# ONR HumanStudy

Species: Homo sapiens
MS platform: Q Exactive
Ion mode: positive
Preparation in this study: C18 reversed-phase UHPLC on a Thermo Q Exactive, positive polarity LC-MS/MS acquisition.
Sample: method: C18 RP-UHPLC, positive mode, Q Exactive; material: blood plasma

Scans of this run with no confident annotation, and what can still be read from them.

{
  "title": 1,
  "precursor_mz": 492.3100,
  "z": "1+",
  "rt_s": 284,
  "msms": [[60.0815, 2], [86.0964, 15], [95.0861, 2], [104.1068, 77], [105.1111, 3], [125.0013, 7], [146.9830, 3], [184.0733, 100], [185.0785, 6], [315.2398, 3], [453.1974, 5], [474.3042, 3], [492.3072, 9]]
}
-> Tentatively the lipid LPC 16:2 (C24H46NO7P, [M+H]+).

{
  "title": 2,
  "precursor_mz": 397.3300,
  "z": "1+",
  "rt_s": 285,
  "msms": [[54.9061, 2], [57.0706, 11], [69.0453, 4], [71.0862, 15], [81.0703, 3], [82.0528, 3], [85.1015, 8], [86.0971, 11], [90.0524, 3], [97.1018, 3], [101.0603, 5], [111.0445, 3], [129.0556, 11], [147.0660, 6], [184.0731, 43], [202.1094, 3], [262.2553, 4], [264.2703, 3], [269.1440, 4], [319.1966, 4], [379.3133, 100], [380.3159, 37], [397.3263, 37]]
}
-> Fragments with one fitting formula: 86.0971 C5H12N+, 71.0862 C5H11+, 57.0706 C4H9+. No confident formula. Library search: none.

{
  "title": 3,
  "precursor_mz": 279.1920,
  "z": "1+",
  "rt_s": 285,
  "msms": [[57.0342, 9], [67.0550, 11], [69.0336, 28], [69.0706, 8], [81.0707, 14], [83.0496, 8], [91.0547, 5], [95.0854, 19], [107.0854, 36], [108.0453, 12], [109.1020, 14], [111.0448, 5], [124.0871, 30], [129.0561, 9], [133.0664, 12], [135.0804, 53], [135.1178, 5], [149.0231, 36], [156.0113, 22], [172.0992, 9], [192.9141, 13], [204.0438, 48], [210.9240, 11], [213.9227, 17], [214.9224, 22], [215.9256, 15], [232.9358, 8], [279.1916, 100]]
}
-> Fragments with one fitting formula: 109.1020 C8H13+, 95.0854 C7H11+, 81.0707 C6H9+. No confident formula. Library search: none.

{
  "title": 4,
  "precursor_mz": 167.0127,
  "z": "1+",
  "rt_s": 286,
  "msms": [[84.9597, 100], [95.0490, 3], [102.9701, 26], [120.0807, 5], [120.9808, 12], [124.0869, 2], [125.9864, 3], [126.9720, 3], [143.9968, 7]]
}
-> Reads as inorganic or metal-containing ion.

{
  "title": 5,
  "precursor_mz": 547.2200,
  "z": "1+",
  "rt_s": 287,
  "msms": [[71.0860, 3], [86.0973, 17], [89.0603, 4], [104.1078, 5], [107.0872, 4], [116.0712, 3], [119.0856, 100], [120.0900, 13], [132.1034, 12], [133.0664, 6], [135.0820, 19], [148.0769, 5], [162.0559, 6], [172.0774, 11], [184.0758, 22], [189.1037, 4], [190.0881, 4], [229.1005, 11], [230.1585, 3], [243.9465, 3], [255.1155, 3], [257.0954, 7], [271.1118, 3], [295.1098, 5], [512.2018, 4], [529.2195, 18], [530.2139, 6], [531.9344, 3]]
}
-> Fragments with one fitting formula: 119.0856 C9H11+, 86.0973 C5H12N+. No confident formula. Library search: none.

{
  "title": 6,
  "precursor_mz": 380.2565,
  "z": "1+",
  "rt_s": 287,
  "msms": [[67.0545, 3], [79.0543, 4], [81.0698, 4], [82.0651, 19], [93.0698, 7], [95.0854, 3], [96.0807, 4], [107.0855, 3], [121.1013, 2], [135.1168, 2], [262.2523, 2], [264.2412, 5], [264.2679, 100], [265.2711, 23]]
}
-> Probably SPBP 18:1;O2, C18H38NO5P, as [M+H]+.

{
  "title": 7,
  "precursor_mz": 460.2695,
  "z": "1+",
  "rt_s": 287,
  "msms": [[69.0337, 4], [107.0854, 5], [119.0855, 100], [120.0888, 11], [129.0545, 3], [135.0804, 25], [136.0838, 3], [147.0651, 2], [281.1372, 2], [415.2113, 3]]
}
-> Fragments with one fitting formula: 119.0855 C9H11+. No confident formula. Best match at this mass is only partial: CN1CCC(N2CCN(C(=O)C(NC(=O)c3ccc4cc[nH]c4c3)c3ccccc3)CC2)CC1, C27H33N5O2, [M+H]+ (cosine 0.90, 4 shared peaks).

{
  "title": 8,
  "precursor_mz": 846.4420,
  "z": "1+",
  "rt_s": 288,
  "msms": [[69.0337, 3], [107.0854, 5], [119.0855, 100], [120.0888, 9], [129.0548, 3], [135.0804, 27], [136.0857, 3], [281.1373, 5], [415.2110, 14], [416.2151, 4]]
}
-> Tentative composition C48H64NO12+. Another ion of the same compound would help confirm this.
